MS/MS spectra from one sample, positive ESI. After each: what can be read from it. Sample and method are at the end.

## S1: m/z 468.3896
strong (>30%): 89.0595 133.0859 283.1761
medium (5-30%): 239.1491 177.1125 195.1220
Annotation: Likely formula C24H50O7 ([M+NH4]+, ion C24H54NO7+). Likely class: Organooxygen compounds. It comes off at 606 s.
Ranked candidates for C24H50O7 [M+NH4]+: Hexaethylene glycol monododecyl ether, CCCCCCCCCCCCOCCOCCOCCOCCOCCOCCO 0.38; CCCCCCCCCCC(C)OCCOCCOCCOCCOCCOCCO (in silico) 0.05; other 0.57
Annotated peaks: 195.1220 = C8H19O5+; 239.1491 = C10H23O6+

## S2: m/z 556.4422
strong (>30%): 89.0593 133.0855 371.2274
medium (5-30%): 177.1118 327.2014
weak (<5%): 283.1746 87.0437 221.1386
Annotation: [M+NH4]+ of C28H58O9; probably Octaethylene glycol monododecyl ether, CCCCCCCCCCCCOCCOCCOCCOCCOCCOCCOCCOCCO or a near isomer. Likely class: Organooxygen compounds. It comes off at 607 s.
Ranked candidates for C28H58O9 [M+NH4]+: Octaethylene glycol monododecyl ether, CCCCCCCCCCCCOCCOCCOCCOCCOCCOCCOCCOCCO 0.71; other 0.29
Annotated peaks: 89.0593 = C4H9O2+; 133.0855 = C6H13O3+; 177.1118 = C8H17O4+; 283.1746 = C12H27O7+; 327.2014 = C14H31O8+; 371.2274 = C16H35O9+

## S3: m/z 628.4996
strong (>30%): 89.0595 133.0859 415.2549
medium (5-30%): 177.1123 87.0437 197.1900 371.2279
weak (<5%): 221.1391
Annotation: [M+NH4]+ of C32H66O10; a weak lead is CCCCCCCCCCCCCCOCCOCCOCCOCCOCCOCCOCCOCCOCCO or something close to it. Likely class: Organooxygen compounds. It comes off at 607 s.
Ranked candidates for C32H66O10 [M+NH4]+: CCCCCCCCCCCCCCOCCOCCOCCOCCOCCOCCOCCOCCOCCO 0.65; other 0.35
Annotated peaks: 87.0437 = C4H7O2+; 89.0595 = C4H9O2+; 133.0859 = C6H13O3+; 177.1123 = C8H17O4+; 197.1900 = C13H25O+; 221.1391 = C10H21O5+; 371.2279 = C16H35O9+; 415.2549 = C18H39O10+

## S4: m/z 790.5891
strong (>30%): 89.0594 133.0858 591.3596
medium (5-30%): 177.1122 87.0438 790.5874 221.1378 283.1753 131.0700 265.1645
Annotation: Likely formula C39H80O14 ([M+NH4]+, ion C39H84NO14+). Likely class: Organooxygen compounds. It comes off at 607 s.
Ranked candidates for C39H80O14 [M+NH4]+: CCCCCCCCCCCCCOCCOCCOCCOCCOCCOCCOCCOCCOCCOCCOCCOCCOCCO 0.30; CCCCCCCCCCCC(C)OCCOCCOCCOCCOCCOCCOCCOCCOCCOCCOCCOCCOCCO (in silico) 0.04; CC(C)CCCCCCCCCCOCCOCCOCCOCCOCCOCCOCCOCCOCCOCCOCCOCCOCCO 0.04; other 0.62
Annotated peaks: 87.0438 = C4H7O2+; 89.0594 = C4H9O2+; 131.0700 = C6H11O3+; 133.0858 = C6H13O3+; 177.1122 = C8H17O4+; 221.1378 = C10H21O5+; 265.1645 = C12H25O6+; 283.1753 = C12H27O7+; 591.3596 = C26H55O14+; 790.5874 = C39H84NO14+ (precursor)

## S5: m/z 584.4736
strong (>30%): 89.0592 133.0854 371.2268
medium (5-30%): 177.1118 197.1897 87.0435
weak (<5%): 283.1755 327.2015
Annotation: [M+NH4]+ of C30H62O9; a weak lead is CCCCCCCCCCCCCCOCCOCCOCCOCCOCCOCCOCCOCCO or something close to it. Likely class: Organooxygen compounds. It comes off at 607 s.
Ranked candidates for C30H62O9 [M+NH4]+: CCCCCCCCCCCCCCOCCOCCOCCOCCOCCOCCOCCOCCO 0.59; other 0.41
Annotated peaks: 87.0435 = C4H7O2+; 89.0592 = C4H9O2+; 133.0854 = C6H13O3+; 177.1118 = C8H17O4+; 197.1897 = C13H25O+; 283.1755 = C12H27O7+; 327.2015 = C14H31O8+; 371.2268 = C16H35O9+

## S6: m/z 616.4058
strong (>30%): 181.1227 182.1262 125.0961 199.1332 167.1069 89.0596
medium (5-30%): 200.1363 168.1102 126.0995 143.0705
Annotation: Likely formula C32H54O10 ([M+NH4]+, ion C32H58NO10+). Likely class: Carboxylic acids and derivatives. It comes off at 607 s.
Ranked candidates for C32H54O10 [M+NH4]+: CCC(O)CC1CCC(C(C)C(=O)OC(CC)CC2CCC(C(C)C(=O)OC(C)CC3CCC(C(C)C(=O)O)O3)O2)O1 (in silico) 0.08; CCC(O)CC1CCC(C(C)C(=O)OC(C)CC2CCC(C(C)C(=O)OC(CC)CC3CCC(C(C)C(=O)O)O3)O2)O1 (in silico) 0.06; CCC(O)CC1CCC(C(C)C(=O)OC(C)CC2CCC(C(C)C(=O)OC(C)CC3CCC(C(C)C(=O)OC)O3)O2)O1 (in silico) 0.03; other 0.83
Annotated peaks: 89.0596 = C4H9O2+; 125.0961 = C8H13O+; 143.0705 = C7H11O3+; 167.1069 = C10H15O2+; 181.1227 = C11H17O2+; 199.1332 = C11H19O3+

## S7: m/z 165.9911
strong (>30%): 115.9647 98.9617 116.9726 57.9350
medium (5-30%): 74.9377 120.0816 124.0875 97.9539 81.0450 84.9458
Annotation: Reads as inorganic or metal-containing ion. It comes off at 608 s.

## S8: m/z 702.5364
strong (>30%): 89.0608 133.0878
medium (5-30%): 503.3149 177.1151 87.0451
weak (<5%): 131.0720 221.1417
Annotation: Ion formula probably C35H76NO12+. It comes off at 608 s.

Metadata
Organism or sample type: Amycolatopsis japonicum
Mass spectrometer: Orbitrap ID-X
Preparation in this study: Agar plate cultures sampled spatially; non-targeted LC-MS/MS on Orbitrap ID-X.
Setting: agar plate
Study: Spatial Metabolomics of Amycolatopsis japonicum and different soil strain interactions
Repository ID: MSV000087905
